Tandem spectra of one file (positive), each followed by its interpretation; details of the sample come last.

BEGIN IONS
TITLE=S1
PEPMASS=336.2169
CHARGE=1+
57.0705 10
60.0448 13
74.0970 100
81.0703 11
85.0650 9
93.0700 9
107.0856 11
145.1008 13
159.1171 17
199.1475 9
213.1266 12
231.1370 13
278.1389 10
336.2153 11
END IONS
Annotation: Tentative composition C19H30NO4+. Estimated probability 0.71. RT 179 s.
Peak formulas, by exact mass: 57.0705 C4H9+ | 60.0448 C2H6NO+ | 74.0970 C4H12N+ | 81.0703 C6H9+ | 85.0650 C5H9O+ | 93.0700 C7H9+ | 107.0856 C8H11+ | 199.1475 C15H19+ (C4H11NO4 lost) | 278.1389 C15H20NO4+ (C4H10 lost) | 336.2153 C19H30NO4+ precursor

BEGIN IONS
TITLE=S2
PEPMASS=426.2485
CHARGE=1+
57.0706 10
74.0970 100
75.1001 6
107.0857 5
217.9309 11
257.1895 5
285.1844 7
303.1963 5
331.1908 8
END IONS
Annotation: Tentative composition C22H36NO7+. Estimated probability 0.83. RT 177 s.
Peak formulas, by exact mass: 57.0706 C4H9+ | 74.0970 C4H12N+ | 107.0857 C8H11+ | 257.1895 C18H25O+ (C4H11NO6 lost) | 303.1963 C19H27O3+ (C3H9NO4 lost) | 331.1908 C20H27O4+ (C2H9NO3 lost)

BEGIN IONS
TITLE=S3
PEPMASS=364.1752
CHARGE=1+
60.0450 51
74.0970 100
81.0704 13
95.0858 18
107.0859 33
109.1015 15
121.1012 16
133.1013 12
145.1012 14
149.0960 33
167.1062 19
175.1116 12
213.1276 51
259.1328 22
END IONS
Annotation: C19H26NO6+; most likely C19H25NO6 as [M+H]+. No structure assigned. Estimated probability 0.71. RT 194 s.
Peak formulas, by exact mass: 60.0450 C2H6NO+ | 74.0970 C4H12N+ | 81.0704 C6H9+ | 95.0858 C7H11+ | 107.0859 C8H11+ | 109.1015 C8H13+ | 167.1062 C10H15O2+ (C9H11NO4 lost) | 175.1116 C12H15O+ (C7H11NO5 lost) | 213.1276 C15H17O+ (C4H9NO5 lost) | 259.1328 C16H19O3+ (C3H7NO3 lost)

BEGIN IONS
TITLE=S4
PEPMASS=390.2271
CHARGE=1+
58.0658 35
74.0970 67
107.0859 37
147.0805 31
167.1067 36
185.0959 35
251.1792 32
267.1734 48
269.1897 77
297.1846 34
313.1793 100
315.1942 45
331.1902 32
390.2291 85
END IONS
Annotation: Ion formula C22H32NO5+; adduct and structure open. Estimated probability 0.94. RT 167 s.
Peak formulas, by exact mass: 58.0658 C3H8N+ | 74.0970 C4H12N+ | 107.0859 C8H11+ | 147.0805 C10H11O+ | 167.1067 C10H15O2+ | 185.0959 C13H13O+ | 251.1792 C19H23+ (C3H9NO5 lost) | 269.1897 C19H25O+ (C3H7NO4 lost) | 297.1846 C20H25O2+ (C2H7NO3 lost) | 331.1902 C20H27O4+ (C2H5NO lost) | 390.2291 C22H32NO5+ precursor

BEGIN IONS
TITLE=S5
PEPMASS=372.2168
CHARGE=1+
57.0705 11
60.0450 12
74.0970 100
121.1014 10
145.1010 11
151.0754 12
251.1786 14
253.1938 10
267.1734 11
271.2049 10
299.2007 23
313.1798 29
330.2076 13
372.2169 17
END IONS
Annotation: Tentative composition C22H30NO4+. Estimated probability 0.81. RT 168 s.
Peak formulas, by exact mass: 57.0705 C4H9+ | 60.0450 C2H6NO+ | 74.0970 C4H12N+ | 151.0754 C9H11O2+ | 299.2007 C20H27O2+ (C2H3NO2 lost) | 313.1798 C20H25O3+ (C2H5NO lost) | 330.2076 C20H28NO3+ (C2H2O lost) | 372.2169 C22H30NO4+ precursor

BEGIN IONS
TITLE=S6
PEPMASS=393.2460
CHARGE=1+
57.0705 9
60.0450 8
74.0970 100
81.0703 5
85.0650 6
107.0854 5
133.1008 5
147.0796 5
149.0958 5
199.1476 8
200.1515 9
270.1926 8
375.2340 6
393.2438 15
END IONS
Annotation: Tentative composition C22H34NO5+. The selected precursor is its M+1 isotope peak. Estimated probability 0.73. RT 178 s.

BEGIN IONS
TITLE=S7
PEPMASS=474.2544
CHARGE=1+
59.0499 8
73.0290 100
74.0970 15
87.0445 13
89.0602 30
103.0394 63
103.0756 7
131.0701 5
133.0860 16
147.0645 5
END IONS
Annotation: C19H40NO12+; most likely C19H36O12 as [M+NH4]+. No structure assigned. Estimated probability 0.88. RT 169 s.
Peak formulas, by exact mass: 59.0499 C3H7O+ | 73.0290 C3H5O2+ | 87.0445 C4H7O2+ | 89.0602 C4H9O2+ | 103.0394 C4H7O3+ | 103.0756 C5H11O2+ | 131.0701 C6H11O3+ | 147.0645 C6H11O4+
Structure candidates for C19H36O12 [M+NH4]+, most likely first: O=COCCOCCOCCOCCOCCOCCOCCOCCOCC(=O)O (in silico) (0.16) | something else (0.84)

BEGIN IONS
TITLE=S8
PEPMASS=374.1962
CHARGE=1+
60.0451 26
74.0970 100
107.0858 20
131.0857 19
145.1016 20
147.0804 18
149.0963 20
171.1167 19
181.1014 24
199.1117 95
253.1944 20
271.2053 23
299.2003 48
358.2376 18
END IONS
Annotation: Tentative composition C21H28NO5+. Estimated probability 0.61. RT 182 s.
Peak formulas, by exact mass: 60.0451 C2H6NO+ | 74.0970 C4H12N+ | 107.0858 C8H11+ | 147.0804 C10H11O+ | 171.1167 C13H15+ | 181.1014 C14H13+ (C7H15NO5 lost) | 199.1117 C14H15O+ (C7H13NO4 lost) | 271.2053 C19H27O+ (C2HNO4 lost) | 299.2003 C20H27O2+ (CHNO3 lost)

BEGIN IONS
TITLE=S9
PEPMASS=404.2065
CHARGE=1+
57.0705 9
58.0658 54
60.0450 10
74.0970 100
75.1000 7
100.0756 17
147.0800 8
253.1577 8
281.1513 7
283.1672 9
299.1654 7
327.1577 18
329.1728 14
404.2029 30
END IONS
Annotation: Tentative composition C22H30NO6+. Another ion of the same compound would help confirm this. Estimated probability 0.73. RT 151 s.
Peak formulas, by exact mass: 57.0705 C4H9+ | 58.0658 C3H8N+ | 60.0450 C2H6NO+ | 74.0970 C4H12N+ | 100.0756 C5H10NO+ | 147.0800 C10H11O+ | 299.1654 C19H23O3+ (C3H7NO3 lost) | 404.2029 C22H30NO6+ precursor

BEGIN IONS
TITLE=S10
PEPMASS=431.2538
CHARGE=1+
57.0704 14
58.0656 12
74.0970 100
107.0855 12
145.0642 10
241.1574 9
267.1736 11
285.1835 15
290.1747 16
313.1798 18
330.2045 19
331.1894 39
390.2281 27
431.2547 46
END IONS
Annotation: Tentative composition C24H35N2O5+. Another ion of the same compound would help confirm this. Estimated probability 0.88. RT 178 s.
Peak formulas, by exact mass: 57.0704 C4H9+ | 58.0656 C3H8N+ | 74.0970 C4H12N+ | 107.0855 C8H11+ | 145.0642 C10H9O+ | 290.1747 C17H24NO3+ (C7H11NO2 lost) | 313.1798 C20H25O3+ (C4H10N2O2 lost) | 390.2281 C22H32NO5+ (C2H3N lost) | 431.2547 C24H35N2O5+ precursor

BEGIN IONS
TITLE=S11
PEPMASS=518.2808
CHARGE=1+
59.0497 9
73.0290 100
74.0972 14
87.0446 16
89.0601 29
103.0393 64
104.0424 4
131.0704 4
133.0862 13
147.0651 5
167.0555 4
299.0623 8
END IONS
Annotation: C21H44NO13+; most likely C21H40O13 as [M+NH4]+. No structure assigned. Estimated probability 0.82. RT 180 s.
Peak formulas, by exact mass: 59.0497 C3H7O+ | 73.0290 C3H5O2+ | 87.0446 C4H7O2+ | 89.0601 C4H9O2+ | 103.0393 C4H7O3+ | 131.0704 C6H11O3+ | 147.0651 C6H11O4+ | 167.0555 C5H11O6+
Structure candidates for C21H40O13 [M+NH4]+, most likely first: O=COCCOCCOCCOCCOCCOCCOCCOCCOCCOCC(=O)O (in silico) (0.12) | COC(=O)COCCOCCOCCOCCOCCOCCOCCOCCOCC(=O)O (0.05) | something else (0.83)

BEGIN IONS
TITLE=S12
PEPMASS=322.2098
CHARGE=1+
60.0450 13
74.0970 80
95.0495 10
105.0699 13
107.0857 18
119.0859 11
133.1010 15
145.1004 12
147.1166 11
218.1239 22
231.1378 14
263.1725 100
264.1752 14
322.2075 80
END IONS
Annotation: Low-mass fragments fit 119.0859 C9H11+, 107.0857 C8H11+, 105.0699 C8H9+, 95.0495 C6H7O+, 74.0970 C4H12N+. RT 188 s.

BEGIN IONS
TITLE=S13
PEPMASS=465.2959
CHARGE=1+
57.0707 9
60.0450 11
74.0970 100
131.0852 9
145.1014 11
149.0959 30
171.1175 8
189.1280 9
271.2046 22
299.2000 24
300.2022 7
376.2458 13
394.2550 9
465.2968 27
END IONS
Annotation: Low-mass fragments fit 171.1175 C13H15+, 74.0970 C4H12N+. RT 186 s.

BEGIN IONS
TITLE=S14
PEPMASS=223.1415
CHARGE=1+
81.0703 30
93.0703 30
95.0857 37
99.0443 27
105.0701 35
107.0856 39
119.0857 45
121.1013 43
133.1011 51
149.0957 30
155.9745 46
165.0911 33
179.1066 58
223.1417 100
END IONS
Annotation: Low-mass fragments fit 99.0443 C5H7O2+, 95.0857 C7H11+, 81.0703 C6H9+. RT 160 s.

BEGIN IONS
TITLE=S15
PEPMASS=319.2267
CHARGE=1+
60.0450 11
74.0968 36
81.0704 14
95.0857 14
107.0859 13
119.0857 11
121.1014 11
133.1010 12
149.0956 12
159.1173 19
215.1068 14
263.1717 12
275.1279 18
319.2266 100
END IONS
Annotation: C20H31O3+; most likely C20H30O3 as [M+H]+. No structure assigned. Estimated probability 0.72. RT 183 s.
Peak formulas, by exact mass: 81.0704 C6H9+ | 95.0857 C7H11+ | 107.0859 C8H11+ | 119.0857 C9H11+ | 319.2266 C20H31O3+ precursor

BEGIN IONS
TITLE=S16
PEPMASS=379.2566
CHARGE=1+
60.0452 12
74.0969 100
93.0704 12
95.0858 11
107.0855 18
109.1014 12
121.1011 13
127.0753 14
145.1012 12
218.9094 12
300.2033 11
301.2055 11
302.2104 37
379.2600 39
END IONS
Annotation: Low-mass fragments fit 127.0753 C7H11O2+, 109.1014 C8H13+, 107.0855 C8H11+, 95.0858 C7H11+, 93.0704 C7H9+, 74.0969 C4H12N+. RT 175 s.

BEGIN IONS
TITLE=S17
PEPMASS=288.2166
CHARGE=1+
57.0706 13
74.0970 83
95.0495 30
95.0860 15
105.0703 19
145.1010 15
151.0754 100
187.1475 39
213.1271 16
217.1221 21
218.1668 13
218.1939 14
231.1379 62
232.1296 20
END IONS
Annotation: Tentative composition C15H30NO4+. Estimated probability 0.60. RT 170 s.
Peak formulas, by exact mass: 57.0706 C4H9+ | 74.0970 C4H12N+ | 95.0495 C6H7O+ (C9H23NO3 lost) | 95.0860 C7H11+ (C8H19NO4 lost) | 105.0703 C8H9+ (C7H21NO4 lost) | 151.0754 C9H11O2+ (C6H19NO2 lost) | 187.1475 C14H19+ (CH11NO4 lost) | 218.1668 C15H22O+•

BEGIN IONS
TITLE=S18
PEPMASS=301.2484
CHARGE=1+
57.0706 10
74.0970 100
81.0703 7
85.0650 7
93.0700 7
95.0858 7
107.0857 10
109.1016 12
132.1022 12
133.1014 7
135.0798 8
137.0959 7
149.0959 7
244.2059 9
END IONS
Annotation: Tentative composition C16H33N2O3+. Another ion of the same compound would help confirm this. Estimated probability 0.70. RT 189 s.
Peak formulas, by exact mass: 57.0706 C4H9+ | 74.0970 C4H12N+ | 81.0703 C6H9+ | 85.0650 C5H9O+ | 93.0700 C7H9+ | 95.0858 C7H11+ | 107.0857 C8H11+ (C8H22N2O3 lost) | 109.1016 C8H13+ (C8H20N2O3 lost) | 132.1022 C6H14NO2+ (C10H19NO lost) | 135.0798 C9H11O+ (C7H22N2O2 lost) | 137.0959 C9H13O+ (C7H20N2O2 lost)

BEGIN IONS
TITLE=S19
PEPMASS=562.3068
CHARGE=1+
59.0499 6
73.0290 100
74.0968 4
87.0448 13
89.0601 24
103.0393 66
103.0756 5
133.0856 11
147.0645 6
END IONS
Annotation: C23H48NO14+; most likely C23H44O14 as [M+NH4]+. No structure assigned. Estimated probability 0.85. RT 192 s.
Peak formulas, by exact mass: 59.0499 C3H7O+ | 73.0290 C3H5O2+ | 87.0448 C4H7O2+ | 89.0601 C4H9O2+ | 103.0393 C4H7O3+ | 103.0756 C5H11O2+ | 147.0645 C6H11O4+
Structure candidates for C23H44O14 [M+NH4]+, most likely first: O=COCCOCCOCCOCCOCCOCCOCCOCCOCCOCCOCC(=O)O (in silico) (0.15) | COC(=O)COCCOCCOCCOCCOCCOCCOCCOCCOCCOCC(=O)O (0.06) | something else (0.79)

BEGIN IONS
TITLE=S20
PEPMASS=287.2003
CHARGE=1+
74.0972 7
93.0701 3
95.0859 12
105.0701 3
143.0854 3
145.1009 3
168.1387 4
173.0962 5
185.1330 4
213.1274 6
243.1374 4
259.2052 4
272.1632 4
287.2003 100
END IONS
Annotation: Tentative composition C19H27O2+. Estimated probability 0.84. RT 194 s.
Peak formulas, by exact mass: 93.0701 C7H9+ (C12H18O2 lost) | 95.0859 C7H11+ (C12H16O2 lost) | 105.0701 C8H9+ (C11H18O2 lost) | 143.0854 C11H11+ (C8H16O2 lost) | 173.0962 C12H13O+ (C7H14O lost) | 185.1330 C14H17+ (C5H10O2 lost) | 213.1274 C15H17O+ (C4H10O lost) | 243.1374 C16H19O2+ (C3H8 lost) | 259.2052 C18H27O+ (CO lost) | 287.2003 C19H27O2+ precursor
Structure candidates for C19H26O2 [M+H]+, most likely first: Methyldienolone, CC1(O)CCC2C3CCC4=CC(=O)CCC4=C3CCC21C (0.20) | something else (0.80)

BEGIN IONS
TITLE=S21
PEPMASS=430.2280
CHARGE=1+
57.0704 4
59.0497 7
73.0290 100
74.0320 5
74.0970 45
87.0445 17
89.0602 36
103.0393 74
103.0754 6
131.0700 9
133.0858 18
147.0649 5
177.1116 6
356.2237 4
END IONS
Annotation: Tentative composition C17H36NO11+. Estimated probability 0.73. RT 155 s.
Peak formulas, by exact mass: 57.0704 C4H9+ | 59.0497 C3H7O+ | 73.0290 C3H5O2+ | 87.0445 C4H7O2+ | 89.0602 C4H9O2+ | 103.0393 C4H7O3+ | 103.0754 C5H11O2+ | 131.0700 C6H11O3+ | 147.0649 C6H11O4+ | 177.1116 C8H17O4+

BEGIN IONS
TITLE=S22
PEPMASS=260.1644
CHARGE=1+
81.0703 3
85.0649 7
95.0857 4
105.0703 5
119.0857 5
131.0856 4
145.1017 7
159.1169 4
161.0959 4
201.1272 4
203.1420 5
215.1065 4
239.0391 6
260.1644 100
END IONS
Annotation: Tentative composition C16H22NO2+. Estimated probability 0.79. RT 162 s.
Peak formulas, by exact mass: 81.0703 C6H9+ (C10H13NO2 lost) | 85.0649 C5H9O+ (C11H13NO lost) | 95.0857 C7H11+ (C9H11NO2 lost) | 105.0703 C8H9+ (C8H13NO2 lost) | 119.0857 C9H11+ (C7H11NO2 lost) | 161.0959 C11H13O+ (C5H9NO lost) | 201.1272 C14H17O+ (C2H5NO lost) | 215.1065 C14H15O2+ (C2H7N lost) | 260.1644 C16H22NO2+ precursor

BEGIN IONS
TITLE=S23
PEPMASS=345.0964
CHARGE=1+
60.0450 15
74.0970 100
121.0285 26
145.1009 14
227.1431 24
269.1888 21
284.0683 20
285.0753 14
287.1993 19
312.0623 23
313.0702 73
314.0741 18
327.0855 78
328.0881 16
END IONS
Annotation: Tentative composition C18H17O7+. RT 191 s.

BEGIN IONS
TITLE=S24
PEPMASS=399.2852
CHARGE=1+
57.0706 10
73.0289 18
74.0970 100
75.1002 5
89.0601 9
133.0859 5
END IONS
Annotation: Tentative composition C21H39N2O5+. Another ion of the same compound would help confirm this. Estimated probability 0.71. RT 173 s.
Peak formulas, by exact mass: 57.0706 C4H9+ | 73.0289 C3H5O2+ | 74.0970 C4H12N+

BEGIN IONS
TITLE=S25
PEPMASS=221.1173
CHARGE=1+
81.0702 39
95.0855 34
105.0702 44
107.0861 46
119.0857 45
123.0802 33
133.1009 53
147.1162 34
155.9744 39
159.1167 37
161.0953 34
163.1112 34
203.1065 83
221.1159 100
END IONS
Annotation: Mass differences fit H2O to 203.1065. Low-mass fragments fit 123.0802 C8H11O+, 119.0857 C9H11+, 107.0861 C8H11+, 105.0702 C8H9+, 95.0855 C7H11+, 81.0702 C6H9+. RT 183 s.

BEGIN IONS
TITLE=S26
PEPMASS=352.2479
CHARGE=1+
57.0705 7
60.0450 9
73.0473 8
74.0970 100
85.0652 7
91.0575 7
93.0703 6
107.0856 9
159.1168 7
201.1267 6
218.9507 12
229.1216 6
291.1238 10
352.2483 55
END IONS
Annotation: Tentative composition C20H34NO4+. Estimated probability 0.83. RT 193 s.
Peak formulas, by exact mass: 57.0705 C4H9+ | 60.0450 C2H6NO+ | 74.0970 C4H12N+ | 85.0652 C5H9O+ | 93.0703 C7H9+ | 107.0856 C8H11+ | 352.2483 C20H34NO4+ precursor

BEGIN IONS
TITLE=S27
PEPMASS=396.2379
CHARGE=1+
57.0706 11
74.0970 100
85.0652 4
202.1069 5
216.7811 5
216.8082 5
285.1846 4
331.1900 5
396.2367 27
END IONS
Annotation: Tentative composition C21H34NO6+. Estimated probability 0.80. RT 179 s.
Peak formulas, by exact mass: 57.0706 C4H9+ | 74.0970 C4H12N+ | 85.0652 C5H9O+ | 202.1069 C9H16NO4+ (C12H18O2 lost) | 285.1846 C19H25O2+ (C2H9NO4 lost) | 331.1900 C20H27O4+ (CH7NO2 lost) | 396.2367 C21H34NO6+ precursor

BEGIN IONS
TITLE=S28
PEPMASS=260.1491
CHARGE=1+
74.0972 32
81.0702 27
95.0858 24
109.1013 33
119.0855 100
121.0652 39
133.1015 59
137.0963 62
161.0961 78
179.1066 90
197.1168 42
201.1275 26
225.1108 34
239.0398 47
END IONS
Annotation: Tentative composition C12H22NO5+. Estimated probability 0.79. RT 154 s.
Peak formulas, by exact mass: 81.0702 C6H9+ (C6H13NO5 lost) | 95.0858 C7H11+ (C5H11NO5 lost) | 109.1013 C8H13+ (C4H9NO5 lost) | 119.0855 C9H11+ (C3H11NO5 lost) | 121.0652 C8H9O+ (C4H13NO4 lost) | 137.0963 C9H13O+ (C3H9NO4 lost) | 161.0961 C11H13O+ (CH9NO4 lost) | 179.1066 C11H15O2+ (CH7NO3 lost) | 197.1168 C11H17O3+ (CH5NO2 lost)

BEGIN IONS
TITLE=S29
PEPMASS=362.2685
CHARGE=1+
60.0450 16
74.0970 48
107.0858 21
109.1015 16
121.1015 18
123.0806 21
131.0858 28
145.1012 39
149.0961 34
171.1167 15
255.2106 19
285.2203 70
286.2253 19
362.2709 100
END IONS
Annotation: Ion formula C22H36NO3+; adduct and structure open. Estimated probability 1.00. RT 176 s.
Peak formulas, by exact mass: 60.0450 C2H6NO+ | 74.0970 C4H12N+ | 107.0858 C8H11+ | 109.1015 C8H13+ | 123.0806 C8H11O+ | 171.1167 C13H15+ (C9H21NO3 lost) | 255.2106 C19H27+ (C3H9NO3 lost) | 362.2709 C22H36NO3+ precursor

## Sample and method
Source given for the study: environmental samples
Instrument: Q Exactive HF
Preparation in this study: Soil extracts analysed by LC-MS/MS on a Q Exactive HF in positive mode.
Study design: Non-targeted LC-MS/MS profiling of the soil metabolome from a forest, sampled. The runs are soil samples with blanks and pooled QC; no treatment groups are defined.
Setting: forest
Material: forest soil
Method: positive mode LC-MS/MS, Q Exactive HF
Data set: Tuebingen Forest Soil Meta-Metabolome
